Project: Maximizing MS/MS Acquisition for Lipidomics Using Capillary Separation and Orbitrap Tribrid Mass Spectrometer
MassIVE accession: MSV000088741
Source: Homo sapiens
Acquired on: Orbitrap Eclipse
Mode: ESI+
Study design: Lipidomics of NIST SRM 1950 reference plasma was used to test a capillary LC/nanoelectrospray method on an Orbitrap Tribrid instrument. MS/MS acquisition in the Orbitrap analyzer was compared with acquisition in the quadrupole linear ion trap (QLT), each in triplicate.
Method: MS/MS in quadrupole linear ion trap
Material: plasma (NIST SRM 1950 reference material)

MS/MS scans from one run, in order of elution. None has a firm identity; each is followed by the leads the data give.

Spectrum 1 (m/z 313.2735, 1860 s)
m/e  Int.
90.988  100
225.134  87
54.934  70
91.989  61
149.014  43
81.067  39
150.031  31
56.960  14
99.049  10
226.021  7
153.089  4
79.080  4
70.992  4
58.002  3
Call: Best ion formula, uncertain: C19H37O3+. Possibly formed in the source. Some main peaks are unassigned, so the spectrum may be mixed.

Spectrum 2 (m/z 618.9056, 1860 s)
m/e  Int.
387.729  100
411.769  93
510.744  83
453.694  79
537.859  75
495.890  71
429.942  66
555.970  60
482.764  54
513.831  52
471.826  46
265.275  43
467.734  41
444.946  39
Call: Reads as inorganic or metal-containing ion.

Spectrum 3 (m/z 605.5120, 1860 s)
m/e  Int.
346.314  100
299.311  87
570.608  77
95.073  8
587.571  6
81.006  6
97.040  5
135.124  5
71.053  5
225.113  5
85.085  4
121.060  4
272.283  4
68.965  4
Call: Best ion formula, uncertain: C36H70NaO5+. This ion alone may not settle the call. Some main peaks are unassigned, so the spectrum may be mixed.

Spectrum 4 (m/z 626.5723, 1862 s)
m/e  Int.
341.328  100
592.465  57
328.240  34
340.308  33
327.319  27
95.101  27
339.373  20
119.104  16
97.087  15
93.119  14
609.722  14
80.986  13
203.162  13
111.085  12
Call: Best ion formula, uncertain: C38H76NO5+. Some main peaks are unassigned, so the spectrum may be mixed.

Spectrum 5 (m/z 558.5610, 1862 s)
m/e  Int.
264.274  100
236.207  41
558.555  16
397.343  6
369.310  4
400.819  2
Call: Best ion formula, uncertain: C38H72NO+. This ion alone may not settle the call. Some main peaks are unassigned, so the spectrum may be mixed.

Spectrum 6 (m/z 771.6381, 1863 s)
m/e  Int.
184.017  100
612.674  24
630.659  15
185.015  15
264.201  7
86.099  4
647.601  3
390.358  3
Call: Best ion formula, uncertain: C44H88N2O6P+. A better scan would help confirm this.

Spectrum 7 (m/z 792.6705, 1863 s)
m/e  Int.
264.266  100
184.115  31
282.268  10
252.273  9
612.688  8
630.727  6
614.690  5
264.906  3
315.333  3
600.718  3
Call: Best ion formula, uncertain: C48H90NO7+.

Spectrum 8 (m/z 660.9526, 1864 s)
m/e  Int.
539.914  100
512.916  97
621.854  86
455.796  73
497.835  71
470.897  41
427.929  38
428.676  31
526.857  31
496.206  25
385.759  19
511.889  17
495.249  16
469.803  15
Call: Reads as inorganic or metal-containing ion.

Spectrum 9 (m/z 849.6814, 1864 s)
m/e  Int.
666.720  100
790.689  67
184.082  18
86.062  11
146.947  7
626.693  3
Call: Ion formula C48H95N2NaO6P+; adduct and structure open. A better scan would help confirm this.

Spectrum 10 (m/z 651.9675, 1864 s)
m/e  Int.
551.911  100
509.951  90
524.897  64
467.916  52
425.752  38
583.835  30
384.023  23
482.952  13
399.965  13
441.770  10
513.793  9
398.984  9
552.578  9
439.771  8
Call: Reads as inorganic or metal-containing ion.

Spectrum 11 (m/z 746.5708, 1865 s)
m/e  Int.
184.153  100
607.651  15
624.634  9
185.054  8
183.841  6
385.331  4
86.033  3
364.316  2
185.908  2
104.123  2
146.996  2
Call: Best ion formula, uncertain: C41H81NO8P+. A better scan would help confirm this. Some main peaks are unassigned, so the spectrum may be mixed.

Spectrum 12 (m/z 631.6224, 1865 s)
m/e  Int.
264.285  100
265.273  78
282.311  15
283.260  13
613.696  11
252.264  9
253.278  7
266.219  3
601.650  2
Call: Best ion formula, uncertain: C42H80NO2+. What was isolated is the M+1 isotope of that ion.

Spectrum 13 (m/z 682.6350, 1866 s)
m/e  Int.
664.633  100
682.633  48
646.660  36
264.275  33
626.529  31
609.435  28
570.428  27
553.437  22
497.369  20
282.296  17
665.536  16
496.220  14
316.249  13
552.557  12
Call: Best ion formula, uncertain: C42H84NO5+. Some main peaks are unassigned, so the spectrum may be mixed.

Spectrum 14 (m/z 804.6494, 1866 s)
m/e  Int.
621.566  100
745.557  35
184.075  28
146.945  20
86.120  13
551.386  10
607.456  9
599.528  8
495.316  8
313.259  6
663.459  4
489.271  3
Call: Best ion formula, uncertain: C45H91NO8P+. A better scan would help confirm this.
Assigned peaks: 184.075 = C12H10NO+

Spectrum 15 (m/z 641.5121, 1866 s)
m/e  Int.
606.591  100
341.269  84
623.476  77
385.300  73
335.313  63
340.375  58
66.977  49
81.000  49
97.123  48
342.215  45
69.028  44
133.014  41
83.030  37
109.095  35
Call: Best ion formula, uncertain: C39H70NaO5+. This ion alone may not settle the call.

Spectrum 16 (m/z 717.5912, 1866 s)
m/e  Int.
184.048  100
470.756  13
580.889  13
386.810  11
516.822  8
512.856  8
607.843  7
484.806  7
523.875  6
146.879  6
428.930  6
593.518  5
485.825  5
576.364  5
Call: Best ion formula, uncertain: C40H82N2O6P+.

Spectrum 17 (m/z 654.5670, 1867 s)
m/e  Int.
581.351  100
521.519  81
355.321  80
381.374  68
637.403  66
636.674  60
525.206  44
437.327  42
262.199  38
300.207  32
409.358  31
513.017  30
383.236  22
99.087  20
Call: Best ion formula, uncertain: C39H76NO6+. This ion alone may not settle the call.

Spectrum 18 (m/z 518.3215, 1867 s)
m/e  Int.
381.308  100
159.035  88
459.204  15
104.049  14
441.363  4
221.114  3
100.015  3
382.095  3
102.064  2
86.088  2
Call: Best ion formula, uncertain: C24H50NNaO7P+. This ion alone may not settle the call.

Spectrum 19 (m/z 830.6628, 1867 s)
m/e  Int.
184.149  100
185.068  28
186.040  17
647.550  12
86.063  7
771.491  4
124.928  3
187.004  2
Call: Best ion formula, uncertain: C47H93NO8P+. Some main peaks are unassigned, so the spectrum may be mixed.

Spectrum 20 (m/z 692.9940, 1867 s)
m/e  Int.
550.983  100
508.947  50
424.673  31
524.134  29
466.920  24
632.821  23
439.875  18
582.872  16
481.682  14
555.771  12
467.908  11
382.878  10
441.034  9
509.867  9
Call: Reads as inorganic or metal-containing ion.

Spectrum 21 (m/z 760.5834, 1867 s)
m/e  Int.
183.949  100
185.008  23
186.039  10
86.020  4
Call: Best ion formula, uncertain: C42H83NO8P+. Some main peaks are unassigned, so the spectrum may be mixed.

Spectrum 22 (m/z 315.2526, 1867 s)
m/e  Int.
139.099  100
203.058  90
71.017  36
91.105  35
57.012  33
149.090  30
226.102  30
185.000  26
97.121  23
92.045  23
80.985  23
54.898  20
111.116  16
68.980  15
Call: Best ion formula, uncertain: C18H35O4+. A better scan would help confirm this. Some main peaks are unassigned, so the spectrum may be mixed.

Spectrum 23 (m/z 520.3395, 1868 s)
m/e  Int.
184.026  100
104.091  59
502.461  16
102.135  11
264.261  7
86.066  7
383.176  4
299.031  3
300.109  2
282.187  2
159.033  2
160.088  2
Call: Ion formula C26H51NO7P+; adduct and structure open. A better scan would help confirm this. Some main peaks are unassigned, so the spectrum may be mixed.

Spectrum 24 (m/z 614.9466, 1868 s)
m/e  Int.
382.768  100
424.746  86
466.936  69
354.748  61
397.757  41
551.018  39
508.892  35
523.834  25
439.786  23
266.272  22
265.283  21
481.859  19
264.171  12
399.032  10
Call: Reads as inorganic or metal-containing ion.

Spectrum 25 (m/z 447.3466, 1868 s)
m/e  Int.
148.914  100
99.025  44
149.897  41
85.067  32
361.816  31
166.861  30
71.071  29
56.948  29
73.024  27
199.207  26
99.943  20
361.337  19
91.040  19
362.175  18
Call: Best ion formula, uncertain: C28H47O4+. Some main peaks are unassigned, so the spectrum may be mixed.

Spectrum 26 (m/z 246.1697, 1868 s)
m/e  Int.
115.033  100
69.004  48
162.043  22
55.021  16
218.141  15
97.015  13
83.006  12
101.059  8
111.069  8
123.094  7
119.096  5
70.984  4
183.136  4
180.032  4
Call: Best ion formula, uncertain: C12H24NO4+. Some main peaks are unassigned, so the spectrum may be mixed.

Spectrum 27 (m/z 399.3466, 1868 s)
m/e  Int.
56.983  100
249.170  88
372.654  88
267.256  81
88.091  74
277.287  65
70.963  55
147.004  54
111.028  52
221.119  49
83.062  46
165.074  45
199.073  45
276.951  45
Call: Best ion formula, uncertain: C24H47O4+. Some main peaks are unassigned, so the spectrum may be mixed.

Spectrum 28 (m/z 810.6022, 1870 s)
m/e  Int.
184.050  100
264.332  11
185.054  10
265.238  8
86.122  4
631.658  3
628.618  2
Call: Best ion formula, uncertain: C46H85NO8P+.

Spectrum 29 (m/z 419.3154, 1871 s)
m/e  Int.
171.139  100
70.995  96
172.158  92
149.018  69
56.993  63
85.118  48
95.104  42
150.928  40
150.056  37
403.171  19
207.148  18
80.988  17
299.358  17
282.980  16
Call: Best ion formula, uncertain: C26H43O4+. Some main peaks are unassigned, so the spectrum may be mixed.
